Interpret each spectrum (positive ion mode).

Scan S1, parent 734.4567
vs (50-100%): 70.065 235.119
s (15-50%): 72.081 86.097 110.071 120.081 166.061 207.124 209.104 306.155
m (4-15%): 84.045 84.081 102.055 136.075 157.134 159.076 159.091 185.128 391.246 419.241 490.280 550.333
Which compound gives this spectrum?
Likely formula C35H59N9O8 ([M+H]+, ion C35H60N9O8+). This scan alone may not settle the call. (p = 0.72). Retention time: 3.1 min.
Fragment ions: 70.065 = C4H8N+; 72.081 = C4H10N+; 84.045 = C4H6NO+; 84.081 = C5H10N+; 86.097 = C5H12N+; 102.055 = C4H8NO2+; 110.071 = C5H8N3+; 120.081 = C8H10N+; 136.075 = C8H10NO+; 157.134 = C8H17N2O+; 159.076 = C6H11N2O3+; 159.091 = C10H11N2+; 166.061 = C7H8N3O2+; 185.128 = C9H17N2O2+; 207.124 = C10H15N4O+; 209.104 = C9H13N4O2+; 235.119 = C11H15N4O2+; 306.155 = C13H24NO7+; 391.246 = C19H31N6O3+; 490.280 = C27H40NO7+

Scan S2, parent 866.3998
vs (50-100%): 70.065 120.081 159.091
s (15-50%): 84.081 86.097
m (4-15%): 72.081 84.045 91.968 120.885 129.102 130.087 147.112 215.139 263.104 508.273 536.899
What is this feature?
Likely formula C41H55N9O12 ([M+H]+, ion C41H56N9O12+). Likely class: Polypeptides. (p = 0.89). Retention time: 3.1 min.
Chance of each structure for C41H55N9O12 [M+H]+: CC(=O)NC(C)C(=O)NC(Cc1ccccc1)C(=O)NC(CC(=O)O)C(=O)NCC(=O)NC(C(=O)NC(Cc1c[nH]c2ccccc12)C(=O)NC(CCCCN)C(=O)O)C(C)O (in silico) 12%; something else 88%
Fragment ions: 70.065 = C4H8N+; 72.081 = C4H10N+; 84.045 = C4H6NO+; 84.081 = C5H10N+; 86.097 = C5H12N+; 120.081 = C8H10N+; 130.087 = C6H12NO2+; 147.112 = C6H15N2O2+; 159.091 = C10H11N2+; 215.139 = C10H19N2O3+

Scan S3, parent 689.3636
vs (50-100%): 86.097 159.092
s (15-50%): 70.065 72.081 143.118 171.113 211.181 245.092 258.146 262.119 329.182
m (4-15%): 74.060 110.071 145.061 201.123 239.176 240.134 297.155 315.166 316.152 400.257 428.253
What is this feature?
Best ion formula, uncertain: C32H49N8O9+. (p = 0.59). Retention time: 3.1 min.
Fragment ions: 70.065 = C4H8N+; 72.081 = C4H10N+; 74.060 = C3H8NO+; 86.097 = C5H12N+; 110.071 = C5H8N3+; 143.118 = C7H15N2O+; 145.061 = C5H9N2O3+; 159.092 = C10H11N2+; 171.113 = C8H15N2O2+; 201.123 = C9H17N2O3+; 211.181 = C12H23N2O+; 239.176 = C13H23N2O2+; 240.134 = C11H18N3O3+; 245.092 = C13H13N2O3+; 262.119 = C13H16N3O3+

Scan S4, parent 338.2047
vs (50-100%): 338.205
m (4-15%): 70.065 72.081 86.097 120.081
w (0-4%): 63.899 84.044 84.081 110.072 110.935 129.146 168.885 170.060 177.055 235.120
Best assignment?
By mass alone: 120.081 C8H10N+, 86.097 C5H12N+, 84.081 C5H10N+, 84.044 C4H6NO+, 72.081 C4H10N+, 70.065 C4H8N+. Formula candidates: C15H29N3NaO4+ (82% of fragment height). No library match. Retention time: 3.1 min.

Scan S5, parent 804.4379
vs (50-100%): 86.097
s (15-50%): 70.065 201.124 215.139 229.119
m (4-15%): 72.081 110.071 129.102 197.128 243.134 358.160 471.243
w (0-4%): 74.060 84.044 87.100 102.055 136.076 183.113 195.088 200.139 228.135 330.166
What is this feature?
By mass alone: 110.071 C5H8N3+, 86.097 C5H12N+, 72.081 C4H10N+, 70.065 C4H8N+. Formula: undetermined. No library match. Retention time: 3.1 min.

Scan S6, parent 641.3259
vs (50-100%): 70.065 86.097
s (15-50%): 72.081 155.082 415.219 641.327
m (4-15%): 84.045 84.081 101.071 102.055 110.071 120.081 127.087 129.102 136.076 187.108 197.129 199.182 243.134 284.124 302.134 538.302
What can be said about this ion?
Best ion formula, uncertain: C30H46N6NaO8+. This ion alone may not settle the call. (p = 0.66). Retention time: 3.1 min.
Fragment ions: 70.065 = C4H8N+; 72.081 = C4H10N+; 84.045 = C4H6NO+; 84.081 = C5H10N+; 86.097 = C5H12N+; 101.071 = C4H9N2O+; 102.055 = C4H8NO2+; 110.071 = C5H8N3+; 120.081 = C8H10N+; 127.087 = C6H11N2O+; 136.076 = C8H10NO+; 155.082 = C7H11N2O2+; 187.108 = C8H15N2O3+; 197.129 = C10H17N2O2+; 199.182 = C11H23N2O+; 284.124 = C12H18N3O5+; 302.134 = C12H20N3O6+; 415.219 = C18H31N4O7+; 641.327 = precursor

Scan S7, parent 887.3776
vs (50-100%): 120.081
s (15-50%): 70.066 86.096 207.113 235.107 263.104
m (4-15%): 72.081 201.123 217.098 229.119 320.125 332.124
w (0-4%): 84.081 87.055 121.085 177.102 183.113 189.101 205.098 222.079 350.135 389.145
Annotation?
Best ion formula, uncertain: C40H55N8O15+. (p = 0.89). Retention time: 3.1 min.
Fragment ions: 70.066 = C4H8N+; 72.081 = C4H10N+; 86.096 = C5H12N+; 120.081 = C8H10N+; 201.123 = C9H17N2O3+; 207.113 = C11H15N2O2+; 217.098 = C12H13N2O2+; 235.107 = C12H15N2O3+; 332.124 = C16H18N3O5+

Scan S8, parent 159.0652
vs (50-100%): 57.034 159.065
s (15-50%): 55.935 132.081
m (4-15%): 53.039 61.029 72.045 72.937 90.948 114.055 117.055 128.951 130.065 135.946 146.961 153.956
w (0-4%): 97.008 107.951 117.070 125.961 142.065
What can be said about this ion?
Composition C7H11O4+; not identified further. This scan alone may not settle the call. (p = 0.93). Retention time: 3.1 min.
Chance of each structure: Glyceryl diacetate, CC(=O)OCC(CO)OC(C)=O as [M+H-H2O]+ 15%; (3-acetyloxy-2-hydroxypropyl) acetate, CC(=O)OCC(O)COC(C)=O as [M+H-H2O]+ 9%; 2-acetyloxyprop-1-enyl acetate, CC(=O)OC=C(C)OC(C)=O as [M+H]+ 5%; [(E)-3-acetyloxyprop-2-enyl] acetate, CC(=O)OC=CCOC(C)=O as [M+H]+ 4%; something else 67%
Fragment ions: 53.039 = C4H5+; 57.034 = C3H5O+; 61.029 = C2H5O2+; 117.055 = C5H9O3+; 159.065 = precursor

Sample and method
Sample origin: Mus musculus
Instrument: Q Exactive
Study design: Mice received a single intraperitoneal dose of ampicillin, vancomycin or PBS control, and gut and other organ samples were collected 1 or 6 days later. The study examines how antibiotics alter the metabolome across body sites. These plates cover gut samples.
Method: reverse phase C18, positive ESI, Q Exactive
Extract: methanol-water (1:1)
Material: jejunum
Study: ABX 3D Mouse Plates 1-16
Keywords: 3DMouse
